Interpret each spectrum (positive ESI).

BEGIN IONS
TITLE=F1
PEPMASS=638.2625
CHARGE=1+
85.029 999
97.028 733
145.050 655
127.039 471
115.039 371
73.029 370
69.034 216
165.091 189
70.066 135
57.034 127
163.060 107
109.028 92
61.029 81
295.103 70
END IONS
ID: [M+NH4]+ of C27H40O16; a weak lead is C=CCc1ccc(OC2OC(COC3OCC(O)C(O)C3O)C(O)C(O)C2OC2OC(CO)C(O)C(O)C2O)c(OC)c1 or something close to it. Elutes at 6.0 min.
Ranked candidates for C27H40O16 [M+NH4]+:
C=CCc1ccc(OC2OC(COC3OCC(O)C(O)C3O)C(O)C(O)C2OC2OC(CO)C(O)C(O)C2O)c(OC)c1, p=0.23
other, p=0.77
Annotated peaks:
295.103: C11H19O9+
165.091: C10H13O2+
163.060: C6H11O5+
145.050: C6H9O4+
127.039: C6H7O3+
115.039: C5H7O3+
109.028: C6H5O2+
97.028: C5H5O2+
85.029: C4H5O2+
73.029: C3H5O2+
69.034: C4H5O+
61.029: C2H5O2+
57.034: C3H5O+

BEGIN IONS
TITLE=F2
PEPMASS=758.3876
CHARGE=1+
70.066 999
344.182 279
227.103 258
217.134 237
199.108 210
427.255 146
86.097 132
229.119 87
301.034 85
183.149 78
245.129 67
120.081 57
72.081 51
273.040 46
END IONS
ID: By mass alone: 120.081 C8H10N+, 86.097 C5H12N+, 72.081 C4H10N+, 70.066 C4H8N+. Possible markers: 70.066 (proline immonium). Formula: undetermined. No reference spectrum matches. Elutes at 6.0 min.

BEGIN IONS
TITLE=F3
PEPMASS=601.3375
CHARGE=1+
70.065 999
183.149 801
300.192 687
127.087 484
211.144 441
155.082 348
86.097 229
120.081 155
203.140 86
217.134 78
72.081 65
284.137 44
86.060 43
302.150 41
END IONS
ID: Ion formula probably C30H45N6O7+. A better scan would help confirm this. Elutes at 5.9 min.
Annotated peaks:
302.150: C16H20N3O3+
300.192: C14H26N3O4+
217.134: C13H17N2O+
211.144: C11H19N2O2+
203.140: C9H19N2O3+
183.149: C10H19N2O+
155.082: C7H11N2O2+
127.087: C6H11N2O+
120.081: C8H10N+
86.097: C5H12N+
86.060: C4H8NO+
72.081: C4H10N+
70.065: C4H8N+

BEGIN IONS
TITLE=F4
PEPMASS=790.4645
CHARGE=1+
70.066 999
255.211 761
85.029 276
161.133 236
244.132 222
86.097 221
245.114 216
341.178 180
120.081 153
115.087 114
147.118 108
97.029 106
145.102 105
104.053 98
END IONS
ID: By mass alone: 147.118 C11H15+, 145.102 C11H13+, 120.081 C8H10N+, 115.087 C5H11N2O+, 97.029 C5H5O2+, 86.097 C5H12N+, 85.029 C4H5O2+, 70.066 C4H8N+. Possible markers: 120.081 (phenylalanine immonium), 86.097 (leucine or isoleucine immonium), 70.066 (proline immonium). Formula: undetermined. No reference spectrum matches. Elutes at 5.8 min.

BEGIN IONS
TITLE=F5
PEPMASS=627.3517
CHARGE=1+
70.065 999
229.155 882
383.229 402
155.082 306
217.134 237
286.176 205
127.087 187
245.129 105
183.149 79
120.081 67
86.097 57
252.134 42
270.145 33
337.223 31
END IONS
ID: Likely Isoleucine, L-prolyl-phenylalanyl-prolylglycyl-prolyl-, CCC(C)C(NC(=O)C1CCCN1C(=O)CNC(=O)C1CCCN1C(=O)C(Cc1ccccc1)NC(=O)C1CCCN1)C(=O)O or a close isomer (C32H46N6O7, [M+H]+). Class: Polypeptides. Elutes at 6.0 min.
Ranked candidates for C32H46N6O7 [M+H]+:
Isoleucine, L-prolyl-phenylalanyl-prolylglycyl-prolyl-, CCC(C)C(NC(=O)C1CCCN1C(=O)CNC(=O)C1CCCN1C(=O)C(Cc1ccccc1)NC(=O)C1CCCN1)C(=O)O, p=0.74
other, p=0.26
Annotated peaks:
383.229: C18H31N4O5+
286.176: C13H24N3O4+
252.134: C12H18N3O3+
245.129: C14H17N2O2+
229.155: C11H21N2O3+
217.134: C13H17N2O+
183.149: C10H19N2O+
155.082: C7H11N2O2+
127.087: C6H11N2O+
120.081: C8H10N+
86.097: C5H12N+
70.065: C4H8N+

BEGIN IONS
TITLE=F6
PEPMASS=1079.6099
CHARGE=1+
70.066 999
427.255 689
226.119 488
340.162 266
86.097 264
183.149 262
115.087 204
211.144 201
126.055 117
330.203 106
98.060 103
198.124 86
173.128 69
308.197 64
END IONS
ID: Ion formula probably C49H83N12O15+. Elutes at 6.0 min.
Annotated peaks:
308.197: C16H26N3O3+
226.119: C10H16N3O3+
211.144: C11H19N2O2+
198.124: C9H16N3O2+
183.149: C10H19N2O+
173.128: C8H17N2O2+
126.055: C6H8NO2+
115.087: C5H11N2O+
98.060: C5H8NO+
86.097: C5H12N+
70.066: C4H8N+

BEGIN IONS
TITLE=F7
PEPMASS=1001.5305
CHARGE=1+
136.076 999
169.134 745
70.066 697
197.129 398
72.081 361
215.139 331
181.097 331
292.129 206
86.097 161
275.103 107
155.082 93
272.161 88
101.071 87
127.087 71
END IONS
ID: Likely CC(C)CC(NC(=O)C(NC(=O)C1CCCN1C(=O)C(CCC(=O)O)NC(=O)C(CCC(N)=O)NC(=O)C(N)Cc1ccc(O)cc1)C(C)C)C(=O)NCC(=O)N1CCCC1C(=O)NC(C(=O)O)C(C)C or a close isomer (C47H72N10O14, [M+H]+). Elutes at 5.9 min.
Ranked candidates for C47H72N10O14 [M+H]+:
CC(C)CC(NC(=O)C(NC(=O)C1CCCN1C(=O)C(CCC(=O)O)NC(=O)C(CCC(N)=O)NC(=O)C(N)Cc1ccc(O)cc1)C(C)C)C(=O)NCC(=O)N1CCCC1C(=O)NC(C(=O)O)C(C)C, p=0.74
other, p=0.26
Annotated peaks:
292.129: C14H18N3O4+
272.161: C12H22N3O4+
215.139: C10H19N2O3+
197.129: C10H17N2O2+
181.097: C9H13N2O2+
169.134: C9H17N2O+
155.082: C7H11N2O2+
136.076: C8H10NO+
127.087: C6H11N2O+
101.071: C4H9N2O+
86.097: C5H12N+
72.081: C4H10N+
70.066: C4H8N+

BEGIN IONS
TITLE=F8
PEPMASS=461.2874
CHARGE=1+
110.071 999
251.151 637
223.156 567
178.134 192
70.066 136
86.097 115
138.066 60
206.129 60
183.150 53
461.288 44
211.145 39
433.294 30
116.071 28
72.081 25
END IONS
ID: By mass alone: 138.066 C6H8N3O+, 110.071 C5H8N3+, 86.097 C5H12N+, 70.066 C4H8N+. Possible markers: 110.071 (histidine immonium). Tentative formulas, best first: C23H37N6O4+ (score 0.22, explains 100%). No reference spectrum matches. Elutes at 5.8 min.

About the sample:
Source given for the study: 818|Bacteroides thetaiotaomicron
MS platform: Q Exactive
Treatment: Tomato extract
Time: 72 h
Extract: C18 SPE, methanol-water (1:1)
Method: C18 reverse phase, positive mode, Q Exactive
Medium: PSB
Dataset: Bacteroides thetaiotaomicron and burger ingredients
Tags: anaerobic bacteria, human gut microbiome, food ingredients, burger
